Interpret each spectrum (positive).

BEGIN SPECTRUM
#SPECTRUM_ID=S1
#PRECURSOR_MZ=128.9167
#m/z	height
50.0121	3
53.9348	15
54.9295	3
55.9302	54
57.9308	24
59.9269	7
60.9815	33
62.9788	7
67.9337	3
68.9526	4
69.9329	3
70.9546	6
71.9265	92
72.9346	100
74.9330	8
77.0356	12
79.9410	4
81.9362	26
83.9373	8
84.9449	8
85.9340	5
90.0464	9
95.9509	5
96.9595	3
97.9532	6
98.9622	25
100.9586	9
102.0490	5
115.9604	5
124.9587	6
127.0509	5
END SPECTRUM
Reads as inorganic or metal-containing ion. A better scan would help confirm this. Retention 160 s.

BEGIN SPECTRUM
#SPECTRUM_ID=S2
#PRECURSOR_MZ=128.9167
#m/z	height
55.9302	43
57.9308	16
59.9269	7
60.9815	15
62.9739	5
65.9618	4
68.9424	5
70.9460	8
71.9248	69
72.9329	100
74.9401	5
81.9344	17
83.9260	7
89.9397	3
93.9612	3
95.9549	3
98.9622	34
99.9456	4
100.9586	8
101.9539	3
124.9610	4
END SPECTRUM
Reads as inorganic or metal-containing ion. A better scan would help confirm this. Retention 162 s.

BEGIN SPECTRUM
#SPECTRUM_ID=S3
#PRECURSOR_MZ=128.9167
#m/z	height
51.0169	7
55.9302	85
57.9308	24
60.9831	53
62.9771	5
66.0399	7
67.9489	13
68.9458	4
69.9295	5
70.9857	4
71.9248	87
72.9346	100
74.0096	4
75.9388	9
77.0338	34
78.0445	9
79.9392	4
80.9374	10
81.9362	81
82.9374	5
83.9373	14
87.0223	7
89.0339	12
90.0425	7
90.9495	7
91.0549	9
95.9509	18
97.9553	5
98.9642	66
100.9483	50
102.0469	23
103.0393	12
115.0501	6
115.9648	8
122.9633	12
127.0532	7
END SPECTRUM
Reads as inorganic or metal-containing ion. A better scan would help confirm this. Retention 176 s.

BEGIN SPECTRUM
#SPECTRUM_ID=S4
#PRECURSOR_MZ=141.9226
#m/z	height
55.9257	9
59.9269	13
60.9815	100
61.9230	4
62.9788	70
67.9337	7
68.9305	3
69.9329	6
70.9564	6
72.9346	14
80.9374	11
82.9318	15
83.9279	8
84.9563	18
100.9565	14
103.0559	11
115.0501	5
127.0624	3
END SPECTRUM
Reads as inorganic or metal-containing ion. Retention 162 s.

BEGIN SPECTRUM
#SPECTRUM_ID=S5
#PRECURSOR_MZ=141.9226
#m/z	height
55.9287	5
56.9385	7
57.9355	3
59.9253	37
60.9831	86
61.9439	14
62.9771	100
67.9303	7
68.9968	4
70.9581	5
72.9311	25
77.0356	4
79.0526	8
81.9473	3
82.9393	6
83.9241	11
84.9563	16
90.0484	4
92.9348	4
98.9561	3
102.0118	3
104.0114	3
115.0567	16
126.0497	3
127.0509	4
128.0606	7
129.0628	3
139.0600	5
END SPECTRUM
Reads as inorganic or metal-containing ion. A better scan would help confirm this. Retention 173 s.

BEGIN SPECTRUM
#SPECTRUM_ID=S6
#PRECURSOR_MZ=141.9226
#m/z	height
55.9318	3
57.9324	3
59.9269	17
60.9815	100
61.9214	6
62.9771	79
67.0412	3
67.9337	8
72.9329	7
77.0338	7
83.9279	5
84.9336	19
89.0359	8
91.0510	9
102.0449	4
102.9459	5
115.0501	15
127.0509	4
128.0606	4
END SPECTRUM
Reads as inorganic or metal-containing ion. A better scan would help confirm this. Retention 176 s.

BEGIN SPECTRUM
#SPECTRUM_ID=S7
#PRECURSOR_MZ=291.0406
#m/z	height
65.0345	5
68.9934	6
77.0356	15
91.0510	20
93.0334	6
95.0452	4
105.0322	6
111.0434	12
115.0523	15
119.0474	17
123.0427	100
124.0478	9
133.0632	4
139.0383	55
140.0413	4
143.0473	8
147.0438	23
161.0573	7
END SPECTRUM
Tentative composition C15H12ClO4+. Retention 178 s.

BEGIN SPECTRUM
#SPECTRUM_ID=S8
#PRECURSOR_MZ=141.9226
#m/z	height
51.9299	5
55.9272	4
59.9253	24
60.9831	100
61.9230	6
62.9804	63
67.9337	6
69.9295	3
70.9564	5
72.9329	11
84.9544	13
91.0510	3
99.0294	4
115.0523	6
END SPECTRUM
Reads as inorganic or metal-containing ion. A better scan would help confirm this. Retention 170 s.

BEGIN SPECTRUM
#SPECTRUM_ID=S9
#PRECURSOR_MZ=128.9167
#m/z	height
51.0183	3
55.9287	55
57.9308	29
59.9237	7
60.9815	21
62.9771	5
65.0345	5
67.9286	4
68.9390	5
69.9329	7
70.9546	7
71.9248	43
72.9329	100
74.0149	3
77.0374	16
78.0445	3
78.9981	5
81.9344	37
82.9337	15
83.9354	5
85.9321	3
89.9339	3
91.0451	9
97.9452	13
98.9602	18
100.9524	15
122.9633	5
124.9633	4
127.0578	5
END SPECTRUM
Reads as inorganic or metal-containing ion. A better scan would help confirm this. Retention 168 s.

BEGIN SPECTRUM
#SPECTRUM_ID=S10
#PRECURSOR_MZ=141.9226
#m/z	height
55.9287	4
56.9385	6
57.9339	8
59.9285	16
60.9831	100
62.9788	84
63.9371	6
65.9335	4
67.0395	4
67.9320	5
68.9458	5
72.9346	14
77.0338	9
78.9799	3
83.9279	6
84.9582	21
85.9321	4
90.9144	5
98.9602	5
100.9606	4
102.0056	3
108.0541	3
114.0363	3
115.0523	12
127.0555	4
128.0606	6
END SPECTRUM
Reads as inorganic or metal-containing ion. Retention 168 s.

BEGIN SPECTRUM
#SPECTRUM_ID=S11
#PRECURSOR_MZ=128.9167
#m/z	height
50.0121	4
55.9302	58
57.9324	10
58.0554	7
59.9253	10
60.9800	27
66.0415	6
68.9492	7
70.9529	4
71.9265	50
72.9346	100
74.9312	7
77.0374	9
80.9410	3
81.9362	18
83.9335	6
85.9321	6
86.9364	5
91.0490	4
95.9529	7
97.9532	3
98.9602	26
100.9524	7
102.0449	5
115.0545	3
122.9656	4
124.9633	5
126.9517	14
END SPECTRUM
Reads as inorganic or metal-containing ion. A better scan would help confirm this. Retention 166 s.

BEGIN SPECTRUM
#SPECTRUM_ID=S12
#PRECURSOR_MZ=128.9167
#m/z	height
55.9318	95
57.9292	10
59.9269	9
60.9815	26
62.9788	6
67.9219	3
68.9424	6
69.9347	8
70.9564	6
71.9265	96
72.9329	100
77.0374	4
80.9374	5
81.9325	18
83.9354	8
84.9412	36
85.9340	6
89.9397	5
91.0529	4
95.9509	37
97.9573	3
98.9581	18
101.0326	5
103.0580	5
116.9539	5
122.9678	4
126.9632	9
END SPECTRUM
Reads as inorganic or metal-containing ion. A better scan would help confirm this. Retention 157 s.

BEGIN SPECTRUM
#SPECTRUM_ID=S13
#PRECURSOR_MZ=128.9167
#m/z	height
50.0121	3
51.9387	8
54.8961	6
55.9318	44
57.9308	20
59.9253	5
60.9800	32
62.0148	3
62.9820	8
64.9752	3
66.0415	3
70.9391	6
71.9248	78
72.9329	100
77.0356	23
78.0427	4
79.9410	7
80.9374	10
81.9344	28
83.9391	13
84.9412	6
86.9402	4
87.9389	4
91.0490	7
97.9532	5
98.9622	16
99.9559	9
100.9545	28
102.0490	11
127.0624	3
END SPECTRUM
Reads as inorganic or metal-containing ion. A better scan would help confirm this. Retention 171 s.

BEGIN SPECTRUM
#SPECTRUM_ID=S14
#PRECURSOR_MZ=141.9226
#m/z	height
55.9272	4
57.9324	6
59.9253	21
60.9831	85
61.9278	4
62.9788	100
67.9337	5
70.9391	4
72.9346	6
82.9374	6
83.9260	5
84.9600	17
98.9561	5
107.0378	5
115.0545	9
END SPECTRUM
Reads as inorganic or metal-containing ion. A better scan would help confirm this. Retention 165 s.

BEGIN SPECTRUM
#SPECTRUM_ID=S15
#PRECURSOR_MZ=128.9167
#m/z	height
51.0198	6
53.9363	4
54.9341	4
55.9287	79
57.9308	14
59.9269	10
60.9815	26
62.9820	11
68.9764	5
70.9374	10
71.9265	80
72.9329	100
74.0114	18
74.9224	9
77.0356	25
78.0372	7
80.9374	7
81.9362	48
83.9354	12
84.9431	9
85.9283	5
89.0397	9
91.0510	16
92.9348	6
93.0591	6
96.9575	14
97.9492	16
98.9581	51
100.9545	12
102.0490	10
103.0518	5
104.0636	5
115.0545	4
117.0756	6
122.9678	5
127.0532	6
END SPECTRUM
Reads as inorganic or metal-containing ion. A better scan would help confirm this. Retention 173 s.

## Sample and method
Source: Tasmannia piperita
Acquired on: Xevo G2 XS Tof
Preparation in this study: Plant extract analysed by UPLC-QTOF (Xevo G2 XS) in data-dependent acquisition mode.
Material: plant extract
Project: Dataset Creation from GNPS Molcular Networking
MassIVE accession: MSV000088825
